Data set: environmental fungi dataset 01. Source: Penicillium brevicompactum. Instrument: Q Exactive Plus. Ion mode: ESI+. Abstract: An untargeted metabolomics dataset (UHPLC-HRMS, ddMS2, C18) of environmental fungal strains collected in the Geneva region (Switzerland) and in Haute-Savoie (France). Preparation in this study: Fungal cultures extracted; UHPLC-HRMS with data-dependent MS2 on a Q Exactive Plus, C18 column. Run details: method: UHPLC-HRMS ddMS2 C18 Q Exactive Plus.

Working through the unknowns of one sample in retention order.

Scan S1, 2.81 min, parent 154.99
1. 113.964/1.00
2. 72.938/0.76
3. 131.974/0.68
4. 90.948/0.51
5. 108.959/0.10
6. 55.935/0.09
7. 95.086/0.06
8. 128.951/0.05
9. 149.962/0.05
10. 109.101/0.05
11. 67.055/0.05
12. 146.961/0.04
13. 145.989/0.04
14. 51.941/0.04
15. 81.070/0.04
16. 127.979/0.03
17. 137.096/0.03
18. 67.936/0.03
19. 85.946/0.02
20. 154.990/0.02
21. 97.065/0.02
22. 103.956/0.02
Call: Reads as inorganic or metal-containing ion. Confidence 0.80.

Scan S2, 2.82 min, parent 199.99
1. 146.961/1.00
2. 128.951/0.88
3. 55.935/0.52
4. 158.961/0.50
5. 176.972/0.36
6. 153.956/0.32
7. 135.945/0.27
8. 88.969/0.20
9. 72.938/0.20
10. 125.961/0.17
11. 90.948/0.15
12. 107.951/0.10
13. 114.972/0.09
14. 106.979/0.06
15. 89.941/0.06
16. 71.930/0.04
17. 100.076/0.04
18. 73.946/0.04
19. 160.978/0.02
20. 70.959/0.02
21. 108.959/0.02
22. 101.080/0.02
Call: Reads as inorganic or metal-containing ion. Confidence 0.80.

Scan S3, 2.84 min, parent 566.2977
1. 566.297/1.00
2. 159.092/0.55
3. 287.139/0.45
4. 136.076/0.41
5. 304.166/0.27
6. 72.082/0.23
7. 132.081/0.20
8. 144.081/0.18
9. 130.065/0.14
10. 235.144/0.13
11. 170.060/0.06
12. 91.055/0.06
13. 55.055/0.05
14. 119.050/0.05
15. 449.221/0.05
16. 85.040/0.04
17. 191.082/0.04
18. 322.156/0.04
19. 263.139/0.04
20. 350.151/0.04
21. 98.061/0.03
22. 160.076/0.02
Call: Low-mass fragments fit 159.092 C10H11N2+, 144.081 C10H10N+, 136.076 C8H10NO+, 132.081 C9H10N+, 130.065 C9H8N+, 98.061 C5H8NO+, 91.055 C7H7+, 85.040 C3H5N2O+. Possible markers: 159.092 (tryptophan immonium), 136.076 (tyrosine immonium), 130.065 (indole methylene). No formula scored well. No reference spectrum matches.

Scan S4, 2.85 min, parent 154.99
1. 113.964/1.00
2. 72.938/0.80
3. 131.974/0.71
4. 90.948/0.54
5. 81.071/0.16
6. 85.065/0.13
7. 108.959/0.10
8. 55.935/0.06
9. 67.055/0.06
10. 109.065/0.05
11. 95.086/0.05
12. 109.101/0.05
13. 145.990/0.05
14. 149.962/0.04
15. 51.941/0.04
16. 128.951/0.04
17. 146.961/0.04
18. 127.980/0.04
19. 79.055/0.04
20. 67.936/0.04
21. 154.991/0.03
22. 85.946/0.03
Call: Reads as inorganic or metal-containing ion. Confidence 0.80.

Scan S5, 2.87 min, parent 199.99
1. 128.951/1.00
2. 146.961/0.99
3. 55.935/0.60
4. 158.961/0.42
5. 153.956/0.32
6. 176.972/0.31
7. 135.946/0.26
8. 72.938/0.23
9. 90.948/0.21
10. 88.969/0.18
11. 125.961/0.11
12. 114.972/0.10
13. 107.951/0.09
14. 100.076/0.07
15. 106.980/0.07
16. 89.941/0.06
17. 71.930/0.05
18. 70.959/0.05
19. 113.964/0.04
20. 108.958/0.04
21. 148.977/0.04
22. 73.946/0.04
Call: Reads as inorganic or metal-containing ion. Confidence 0.80.

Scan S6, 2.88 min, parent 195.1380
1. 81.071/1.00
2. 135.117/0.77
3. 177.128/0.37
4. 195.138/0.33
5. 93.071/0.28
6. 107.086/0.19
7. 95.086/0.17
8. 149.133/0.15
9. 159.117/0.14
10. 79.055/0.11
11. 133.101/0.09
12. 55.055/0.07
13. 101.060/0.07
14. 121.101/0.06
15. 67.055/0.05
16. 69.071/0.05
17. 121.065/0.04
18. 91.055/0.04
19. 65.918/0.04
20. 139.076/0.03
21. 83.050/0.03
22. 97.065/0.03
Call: Low-mass fragments fit 149.133 C11H17+, 135.117 C10H15+, 133.101 C10H13+, 121.101 C9H13+, 107.086 C8H11+, 101.060 C5H9O2+, 95.086 C7H11+, 93.071 C7H9+. No formula scored well. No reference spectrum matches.

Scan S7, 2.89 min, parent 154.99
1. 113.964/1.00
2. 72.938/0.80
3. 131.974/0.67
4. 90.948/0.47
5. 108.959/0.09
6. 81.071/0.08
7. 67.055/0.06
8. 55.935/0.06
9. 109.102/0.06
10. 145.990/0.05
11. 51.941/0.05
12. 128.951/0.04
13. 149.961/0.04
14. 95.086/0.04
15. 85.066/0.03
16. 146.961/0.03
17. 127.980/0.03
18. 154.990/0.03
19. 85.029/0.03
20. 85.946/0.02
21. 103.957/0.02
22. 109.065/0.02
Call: Reads as inorganic or metal-containing ion. Confidence 0.80.

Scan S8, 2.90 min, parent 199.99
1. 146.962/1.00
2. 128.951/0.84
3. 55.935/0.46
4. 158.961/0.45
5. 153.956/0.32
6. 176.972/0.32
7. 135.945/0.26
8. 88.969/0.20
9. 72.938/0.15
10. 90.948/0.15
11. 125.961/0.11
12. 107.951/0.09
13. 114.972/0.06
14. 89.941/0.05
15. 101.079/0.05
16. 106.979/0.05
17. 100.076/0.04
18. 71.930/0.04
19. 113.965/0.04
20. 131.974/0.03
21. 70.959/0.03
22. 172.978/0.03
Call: Reads as inorganic or metal-containing ion. Confidence 0.80.

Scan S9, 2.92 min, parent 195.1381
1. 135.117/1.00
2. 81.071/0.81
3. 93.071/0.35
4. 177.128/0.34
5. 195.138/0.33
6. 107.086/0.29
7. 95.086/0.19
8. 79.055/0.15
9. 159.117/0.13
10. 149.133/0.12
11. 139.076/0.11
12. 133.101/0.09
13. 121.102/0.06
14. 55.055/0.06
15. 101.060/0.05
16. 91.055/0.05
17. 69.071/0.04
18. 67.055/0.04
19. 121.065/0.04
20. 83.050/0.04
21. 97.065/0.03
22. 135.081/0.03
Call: Low-mass fragments fit 149.133 C11H17+, 135.117 C10H15+, 133.101 C10H13+, 121.102 C9H13+, 107.086 C8H11+, 95.086 C7H11+, 93.071 C7H9+. No formula scored well. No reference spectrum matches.

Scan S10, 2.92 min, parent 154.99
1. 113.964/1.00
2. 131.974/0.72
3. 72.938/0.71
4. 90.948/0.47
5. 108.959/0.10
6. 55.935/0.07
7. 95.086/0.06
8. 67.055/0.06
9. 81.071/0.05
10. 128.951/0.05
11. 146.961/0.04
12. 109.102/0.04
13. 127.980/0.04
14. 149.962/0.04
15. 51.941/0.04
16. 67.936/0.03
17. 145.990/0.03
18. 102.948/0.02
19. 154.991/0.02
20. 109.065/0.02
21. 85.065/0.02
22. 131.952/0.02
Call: Reads as inorganic or metal-containing ion. Confidence 0.80.

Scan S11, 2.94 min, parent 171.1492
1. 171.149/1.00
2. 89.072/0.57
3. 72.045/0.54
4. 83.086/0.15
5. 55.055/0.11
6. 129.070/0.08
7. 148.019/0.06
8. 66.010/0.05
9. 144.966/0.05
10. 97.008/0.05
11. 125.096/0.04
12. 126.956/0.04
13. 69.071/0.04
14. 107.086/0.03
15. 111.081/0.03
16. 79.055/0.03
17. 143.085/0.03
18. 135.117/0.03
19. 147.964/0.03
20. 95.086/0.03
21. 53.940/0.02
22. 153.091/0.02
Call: Low-mass fragments fit 125.096 C8H13O+, 111.081 C7H11O+, 89.072 C3H9N2O+. No formula scored well. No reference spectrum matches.

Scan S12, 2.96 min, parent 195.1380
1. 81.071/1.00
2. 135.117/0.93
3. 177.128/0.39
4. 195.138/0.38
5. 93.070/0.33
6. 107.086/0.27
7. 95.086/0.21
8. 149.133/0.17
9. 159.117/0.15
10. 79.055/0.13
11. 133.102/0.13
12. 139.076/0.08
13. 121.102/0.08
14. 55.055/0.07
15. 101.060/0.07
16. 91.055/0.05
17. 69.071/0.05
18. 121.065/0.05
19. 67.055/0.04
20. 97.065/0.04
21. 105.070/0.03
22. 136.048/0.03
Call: Low-mass fragments fit 149.133 C11H17+, 139.076 C8H11O2+, 135.117 C10H15+, 133.102 C10H13+, 121.102 C9H13+, 121.065 C8H9O+, 107.086 C8H11+, 101.060 C5H9O2+, 95.086 C7H11+, 93.070 C7H9+, 91.055 C7H7+. No formula scored well. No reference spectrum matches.

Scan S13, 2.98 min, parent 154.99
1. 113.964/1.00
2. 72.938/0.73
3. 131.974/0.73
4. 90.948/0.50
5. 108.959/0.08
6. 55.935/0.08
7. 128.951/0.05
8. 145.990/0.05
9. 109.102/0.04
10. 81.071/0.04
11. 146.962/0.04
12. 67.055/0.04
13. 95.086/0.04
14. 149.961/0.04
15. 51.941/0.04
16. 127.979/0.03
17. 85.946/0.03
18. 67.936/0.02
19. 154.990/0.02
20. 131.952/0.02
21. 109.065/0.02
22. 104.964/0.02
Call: Reads as inorganic or metal-containing ion. Confidence 0.80.

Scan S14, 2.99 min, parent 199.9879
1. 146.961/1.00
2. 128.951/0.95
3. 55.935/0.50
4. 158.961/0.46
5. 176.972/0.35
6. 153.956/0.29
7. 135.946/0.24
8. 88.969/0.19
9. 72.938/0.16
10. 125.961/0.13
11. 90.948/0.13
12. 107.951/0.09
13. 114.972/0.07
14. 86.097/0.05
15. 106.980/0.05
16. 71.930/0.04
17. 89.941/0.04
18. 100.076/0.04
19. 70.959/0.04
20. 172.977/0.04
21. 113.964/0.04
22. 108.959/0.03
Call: Reads as inorganic or metal-containing ion. Confidence 0.80.

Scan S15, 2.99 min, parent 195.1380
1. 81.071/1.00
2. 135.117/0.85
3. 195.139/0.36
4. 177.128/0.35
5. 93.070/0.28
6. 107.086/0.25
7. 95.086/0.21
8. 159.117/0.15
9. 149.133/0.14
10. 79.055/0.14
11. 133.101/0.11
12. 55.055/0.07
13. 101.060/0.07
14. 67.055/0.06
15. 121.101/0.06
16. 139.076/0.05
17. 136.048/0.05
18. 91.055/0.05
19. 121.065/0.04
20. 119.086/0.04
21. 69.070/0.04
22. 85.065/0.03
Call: Low-mass fragments fit 149.133 C11H17+, 139.076 C8H11O2+, 135.117 C10H15+, 133.101 C10H13+, 121.101 C9H13+, 107.086 C8H11+, 101.060 C5H9O2+, 95.086 C7H11+, 93.070 C7H9+, 91.055 C7H7+. No formula scored well. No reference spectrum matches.

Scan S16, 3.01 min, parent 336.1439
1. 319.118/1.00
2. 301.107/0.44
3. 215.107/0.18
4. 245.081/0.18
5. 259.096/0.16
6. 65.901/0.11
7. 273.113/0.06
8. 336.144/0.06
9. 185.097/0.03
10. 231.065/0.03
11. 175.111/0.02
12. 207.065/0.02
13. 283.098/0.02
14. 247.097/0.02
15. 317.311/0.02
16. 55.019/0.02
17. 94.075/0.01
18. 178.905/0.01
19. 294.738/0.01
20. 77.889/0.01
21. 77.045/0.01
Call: No formula scored well. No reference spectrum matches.

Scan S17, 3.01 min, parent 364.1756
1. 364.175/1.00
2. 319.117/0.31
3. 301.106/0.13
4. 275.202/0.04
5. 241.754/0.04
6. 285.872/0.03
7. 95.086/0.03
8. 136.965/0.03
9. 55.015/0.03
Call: Low-mass fragments fit 95.086 C7H11+. No formula scored well. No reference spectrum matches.

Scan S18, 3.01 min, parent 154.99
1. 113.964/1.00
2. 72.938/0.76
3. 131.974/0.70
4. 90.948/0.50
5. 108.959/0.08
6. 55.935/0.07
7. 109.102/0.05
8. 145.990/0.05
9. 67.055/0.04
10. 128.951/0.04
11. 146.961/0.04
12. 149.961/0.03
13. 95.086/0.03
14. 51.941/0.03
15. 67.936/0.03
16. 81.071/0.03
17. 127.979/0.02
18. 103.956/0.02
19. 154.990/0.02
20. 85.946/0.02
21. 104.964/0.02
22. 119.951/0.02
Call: Reads as inorganic or metal-containing ion. Confidence 0.80.

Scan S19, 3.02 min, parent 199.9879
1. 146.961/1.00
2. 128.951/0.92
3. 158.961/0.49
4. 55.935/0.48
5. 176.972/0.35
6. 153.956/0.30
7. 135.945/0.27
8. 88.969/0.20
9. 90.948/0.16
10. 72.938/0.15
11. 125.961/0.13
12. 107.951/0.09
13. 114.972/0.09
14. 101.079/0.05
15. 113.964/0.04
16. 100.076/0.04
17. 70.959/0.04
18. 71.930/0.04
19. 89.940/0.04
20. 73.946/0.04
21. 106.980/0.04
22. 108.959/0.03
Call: Reads as inorganic or metal-containing ion. Confidence 0.80.

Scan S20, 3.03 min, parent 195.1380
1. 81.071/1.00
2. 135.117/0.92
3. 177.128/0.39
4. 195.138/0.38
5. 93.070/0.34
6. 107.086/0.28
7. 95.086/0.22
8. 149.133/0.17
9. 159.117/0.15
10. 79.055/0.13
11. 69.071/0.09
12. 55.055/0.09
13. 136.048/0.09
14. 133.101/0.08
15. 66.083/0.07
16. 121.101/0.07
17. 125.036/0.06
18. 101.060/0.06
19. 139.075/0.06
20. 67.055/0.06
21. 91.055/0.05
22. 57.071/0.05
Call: Low-mass fragments fit 149.133 C11H17+, 135.117 C10H15+, 133.101 C10H13+, 121.101 C9H13+, 107.086 C8H11+, 101.060 C5H9O2+, 95.086 C7H11+, 93.070 C7H9+, 91.055 C7H7+. No formula scored well. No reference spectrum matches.

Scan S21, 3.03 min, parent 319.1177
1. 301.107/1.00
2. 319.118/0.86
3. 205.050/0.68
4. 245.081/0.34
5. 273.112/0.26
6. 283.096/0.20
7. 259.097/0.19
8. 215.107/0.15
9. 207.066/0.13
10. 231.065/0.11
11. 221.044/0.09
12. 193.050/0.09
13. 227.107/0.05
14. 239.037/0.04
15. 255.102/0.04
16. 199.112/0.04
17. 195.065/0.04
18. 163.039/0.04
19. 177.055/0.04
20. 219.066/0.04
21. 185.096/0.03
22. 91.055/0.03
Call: No formula scored well. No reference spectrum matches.

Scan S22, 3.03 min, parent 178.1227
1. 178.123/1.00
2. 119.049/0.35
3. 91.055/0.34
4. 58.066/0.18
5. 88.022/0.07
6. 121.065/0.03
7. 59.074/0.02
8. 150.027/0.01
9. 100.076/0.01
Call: Low-mass fragments fit 121.065 C8H9O+, 91.055 C7H7+. Possible markers: 91.055 (benzyl or tropylium). No formula scored well. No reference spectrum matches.
